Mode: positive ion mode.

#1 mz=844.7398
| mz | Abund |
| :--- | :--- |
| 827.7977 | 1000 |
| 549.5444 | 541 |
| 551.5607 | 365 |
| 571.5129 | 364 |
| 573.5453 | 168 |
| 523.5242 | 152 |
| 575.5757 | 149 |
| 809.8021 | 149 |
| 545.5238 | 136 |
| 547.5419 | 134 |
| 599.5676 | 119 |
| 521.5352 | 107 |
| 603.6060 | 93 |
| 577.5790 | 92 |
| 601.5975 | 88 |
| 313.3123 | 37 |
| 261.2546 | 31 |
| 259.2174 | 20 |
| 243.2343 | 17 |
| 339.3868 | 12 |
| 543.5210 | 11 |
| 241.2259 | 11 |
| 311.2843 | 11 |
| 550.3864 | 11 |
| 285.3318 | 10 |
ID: The ion is C53H98NO6+. A better scan would help confirm this. Eluted at 1621 s.

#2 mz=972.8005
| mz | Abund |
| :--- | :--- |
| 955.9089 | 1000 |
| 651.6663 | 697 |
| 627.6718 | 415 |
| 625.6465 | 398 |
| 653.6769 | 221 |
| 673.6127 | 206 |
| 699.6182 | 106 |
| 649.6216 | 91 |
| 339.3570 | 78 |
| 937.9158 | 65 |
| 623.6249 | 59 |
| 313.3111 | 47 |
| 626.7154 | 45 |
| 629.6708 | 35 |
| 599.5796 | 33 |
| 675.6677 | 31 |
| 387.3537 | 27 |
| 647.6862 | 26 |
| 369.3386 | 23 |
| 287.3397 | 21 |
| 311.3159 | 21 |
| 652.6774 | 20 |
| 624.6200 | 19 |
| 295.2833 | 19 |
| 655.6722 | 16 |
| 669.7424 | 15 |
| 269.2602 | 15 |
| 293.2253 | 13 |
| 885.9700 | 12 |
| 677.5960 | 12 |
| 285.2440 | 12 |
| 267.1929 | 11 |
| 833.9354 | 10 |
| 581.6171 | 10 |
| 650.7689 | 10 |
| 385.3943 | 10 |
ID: Ion formula probably C63H106NO6+. Eluted at 1622 s.

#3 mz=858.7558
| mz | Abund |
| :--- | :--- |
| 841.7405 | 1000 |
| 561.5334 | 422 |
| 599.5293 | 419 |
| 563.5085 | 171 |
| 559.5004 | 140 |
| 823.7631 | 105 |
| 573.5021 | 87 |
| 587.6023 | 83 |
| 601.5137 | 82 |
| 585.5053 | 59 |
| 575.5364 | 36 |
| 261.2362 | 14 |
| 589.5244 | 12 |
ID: The ion is C54H100NO6+. A better scan would help confirm this. Eluted at 1624 s.

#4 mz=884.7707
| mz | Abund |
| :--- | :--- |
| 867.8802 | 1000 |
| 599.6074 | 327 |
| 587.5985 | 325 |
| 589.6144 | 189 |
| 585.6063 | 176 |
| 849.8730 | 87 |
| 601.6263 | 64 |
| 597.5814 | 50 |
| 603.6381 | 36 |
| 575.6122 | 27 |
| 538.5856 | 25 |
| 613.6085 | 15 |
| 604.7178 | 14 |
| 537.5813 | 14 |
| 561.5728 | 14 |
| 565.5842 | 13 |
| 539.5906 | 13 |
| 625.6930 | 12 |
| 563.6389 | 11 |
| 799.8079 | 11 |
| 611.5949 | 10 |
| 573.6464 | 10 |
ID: Ion formula probably C56H102NO6+. A better scan would help confirm this. Eluted at 1627 s.

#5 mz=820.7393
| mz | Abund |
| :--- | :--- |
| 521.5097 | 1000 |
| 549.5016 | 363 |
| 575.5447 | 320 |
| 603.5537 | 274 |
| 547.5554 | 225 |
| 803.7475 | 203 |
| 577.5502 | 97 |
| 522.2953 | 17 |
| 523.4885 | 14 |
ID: The ion is C51H98NO6+. A better scan would help confirm this. Eluted at 1629 s.

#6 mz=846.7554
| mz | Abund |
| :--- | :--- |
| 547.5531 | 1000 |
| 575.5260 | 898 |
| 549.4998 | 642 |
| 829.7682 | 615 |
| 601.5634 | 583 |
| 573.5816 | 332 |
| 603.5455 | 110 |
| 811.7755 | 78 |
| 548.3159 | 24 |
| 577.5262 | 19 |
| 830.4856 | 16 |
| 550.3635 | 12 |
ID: Ion formula probably C53H100NO6+. Eluted at 1631 s.

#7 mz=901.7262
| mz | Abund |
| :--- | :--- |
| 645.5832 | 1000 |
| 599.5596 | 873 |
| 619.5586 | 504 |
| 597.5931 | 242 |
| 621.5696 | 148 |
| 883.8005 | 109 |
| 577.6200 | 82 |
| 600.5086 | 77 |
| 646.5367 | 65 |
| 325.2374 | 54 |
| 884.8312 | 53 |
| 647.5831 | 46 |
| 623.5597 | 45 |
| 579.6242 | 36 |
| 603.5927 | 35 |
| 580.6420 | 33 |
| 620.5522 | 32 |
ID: Ion formula probably C57H98NaO6+. Eluted at 1634 s.
Fragment ions: m/z 325.2374 C19H33O4+ | m/z 597.5931 C40H78NaO+ | m/z 599.5596 C37H75O5+

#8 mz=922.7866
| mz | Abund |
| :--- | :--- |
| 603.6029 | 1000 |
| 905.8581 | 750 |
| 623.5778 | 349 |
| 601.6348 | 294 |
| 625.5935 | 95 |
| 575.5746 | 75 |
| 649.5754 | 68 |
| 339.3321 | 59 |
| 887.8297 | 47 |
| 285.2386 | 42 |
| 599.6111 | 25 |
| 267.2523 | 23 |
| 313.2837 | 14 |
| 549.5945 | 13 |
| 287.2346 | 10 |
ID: Ion formula probably C59H104NO6+. Eluted at 1635 s.

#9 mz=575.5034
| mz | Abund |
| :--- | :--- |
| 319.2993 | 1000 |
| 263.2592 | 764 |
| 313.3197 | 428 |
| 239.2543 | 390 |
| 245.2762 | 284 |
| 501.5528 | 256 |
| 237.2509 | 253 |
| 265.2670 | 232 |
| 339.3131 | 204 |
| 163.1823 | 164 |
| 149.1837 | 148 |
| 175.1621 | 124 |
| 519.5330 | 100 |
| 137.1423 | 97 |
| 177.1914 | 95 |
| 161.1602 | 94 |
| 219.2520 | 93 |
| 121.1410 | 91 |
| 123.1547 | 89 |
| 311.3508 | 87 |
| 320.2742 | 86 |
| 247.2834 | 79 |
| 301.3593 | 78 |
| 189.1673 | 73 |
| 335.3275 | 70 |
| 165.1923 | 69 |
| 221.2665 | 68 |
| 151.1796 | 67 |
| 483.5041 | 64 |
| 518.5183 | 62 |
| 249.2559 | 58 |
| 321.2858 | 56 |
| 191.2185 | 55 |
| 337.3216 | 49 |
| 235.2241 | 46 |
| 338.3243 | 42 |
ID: Ion formula probably C37H67O4+. Eluted at 1638 s.

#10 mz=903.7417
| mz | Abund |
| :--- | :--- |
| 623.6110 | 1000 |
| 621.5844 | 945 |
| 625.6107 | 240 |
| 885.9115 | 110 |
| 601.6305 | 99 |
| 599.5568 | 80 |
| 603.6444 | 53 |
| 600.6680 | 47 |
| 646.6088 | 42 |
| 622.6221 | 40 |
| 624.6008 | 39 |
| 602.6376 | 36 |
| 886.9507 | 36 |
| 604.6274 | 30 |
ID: Ion formula probably C57H100NaO6+. Eluted at 1641 s.
Fragment ions: m/z 599.5568 C44H71+ | m/z 601.6305 C42H81O+ | m/z 603.6444 C42H83O+ | m/z 621.5844 C40H77O4+ | m/z 623.6110 C42H80NaO+

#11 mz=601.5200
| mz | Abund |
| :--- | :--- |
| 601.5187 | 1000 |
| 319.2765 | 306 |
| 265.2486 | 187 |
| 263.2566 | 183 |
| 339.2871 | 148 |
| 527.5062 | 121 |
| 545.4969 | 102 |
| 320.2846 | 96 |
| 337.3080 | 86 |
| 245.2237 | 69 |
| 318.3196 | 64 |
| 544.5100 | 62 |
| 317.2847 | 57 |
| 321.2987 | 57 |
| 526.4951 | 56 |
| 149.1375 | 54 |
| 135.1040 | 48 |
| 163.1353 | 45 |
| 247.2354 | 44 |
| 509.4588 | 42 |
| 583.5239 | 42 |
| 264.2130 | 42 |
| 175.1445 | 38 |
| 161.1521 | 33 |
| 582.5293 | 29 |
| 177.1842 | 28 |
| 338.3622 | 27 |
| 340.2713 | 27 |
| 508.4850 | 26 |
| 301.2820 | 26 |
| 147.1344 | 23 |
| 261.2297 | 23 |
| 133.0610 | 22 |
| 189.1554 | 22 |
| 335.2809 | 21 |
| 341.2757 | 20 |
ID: Ion formula probably C39H69O4+. Eluted at 1642 s.

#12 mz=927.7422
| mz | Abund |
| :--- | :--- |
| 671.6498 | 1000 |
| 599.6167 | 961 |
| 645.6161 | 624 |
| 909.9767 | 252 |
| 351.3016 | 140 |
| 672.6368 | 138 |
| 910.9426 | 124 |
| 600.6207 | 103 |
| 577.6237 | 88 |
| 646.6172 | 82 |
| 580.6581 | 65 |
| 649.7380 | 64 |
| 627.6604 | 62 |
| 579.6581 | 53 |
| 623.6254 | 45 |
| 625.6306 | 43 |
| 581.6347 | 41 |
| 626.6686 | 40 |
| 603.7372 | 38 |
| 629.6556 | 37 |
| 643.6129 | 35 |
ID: Ion formula probably C59H100NaO6+. Eluted at 1646 s.
Fragment ions: m/z 625.6306 C44H81O+ | m/z 645.6161 C41H82NaO3+

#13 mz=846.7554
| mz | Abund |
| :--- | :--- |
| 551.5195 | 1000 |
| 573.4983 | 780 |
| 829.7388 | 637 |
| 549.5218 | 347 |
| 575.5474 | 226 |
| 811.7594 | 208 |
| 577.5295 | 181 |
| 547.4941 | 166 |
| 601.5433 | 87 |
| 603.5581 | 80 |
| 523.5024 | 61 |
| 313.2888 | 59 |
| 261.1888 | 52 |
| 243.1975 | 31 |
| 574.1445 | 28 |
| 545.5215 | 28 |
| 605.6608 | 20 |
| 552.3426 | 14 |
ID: The ion is C53H100NO6+. Eluted at 1648 s.

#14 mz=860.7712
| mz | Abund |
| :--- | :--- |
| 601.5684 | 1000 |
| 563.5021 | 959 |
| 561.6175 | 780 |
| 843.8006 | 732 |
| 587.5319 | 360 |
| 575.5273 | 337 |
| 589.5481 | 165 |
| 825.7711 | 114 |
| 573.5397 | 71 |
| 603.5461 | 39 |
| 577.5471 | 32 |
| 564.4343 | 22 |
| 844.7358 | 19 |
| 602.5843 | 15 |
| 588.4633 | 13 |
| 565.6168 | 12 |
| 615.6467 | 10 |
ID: The ion is C54H102NO6+. A better scan would help confirm this. Eluted at 1648 s.

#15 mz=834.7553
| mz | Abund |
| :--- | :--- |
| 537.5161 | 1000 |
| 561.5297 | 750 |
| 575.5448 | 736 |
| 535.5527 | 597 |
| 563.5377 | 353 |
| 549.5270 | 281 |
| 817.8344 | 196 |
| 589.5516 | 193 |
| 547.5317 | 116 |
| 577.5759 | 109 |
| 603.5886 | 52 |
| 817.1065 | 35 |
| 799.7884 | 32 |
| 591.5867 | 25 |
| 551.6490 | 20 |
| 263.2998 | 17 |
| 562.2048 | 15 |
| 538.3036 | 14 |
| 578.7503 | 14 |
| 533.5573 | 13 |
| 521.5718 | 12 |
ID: The ion is C52H100NO6+. A better scan would help confirm this. Eluted at 1650 s.

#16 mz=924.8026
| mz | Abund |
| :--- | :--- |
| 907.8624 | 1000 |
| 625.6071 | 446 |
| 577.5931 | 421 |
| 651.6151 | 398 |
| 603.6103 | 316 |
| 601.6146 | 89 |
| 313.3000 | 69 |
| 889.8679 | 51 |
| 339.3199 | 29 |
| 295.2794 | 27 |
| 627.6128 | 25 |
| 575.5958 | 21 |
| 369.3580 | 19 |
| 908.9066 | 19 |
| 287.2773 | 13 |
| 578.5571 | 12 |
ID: Ion formula probably C59H106NO6+. Eluted at 1654 s.

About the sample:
Organism: Homo sapiens
Acquired on: LTQ Velos ETD
Study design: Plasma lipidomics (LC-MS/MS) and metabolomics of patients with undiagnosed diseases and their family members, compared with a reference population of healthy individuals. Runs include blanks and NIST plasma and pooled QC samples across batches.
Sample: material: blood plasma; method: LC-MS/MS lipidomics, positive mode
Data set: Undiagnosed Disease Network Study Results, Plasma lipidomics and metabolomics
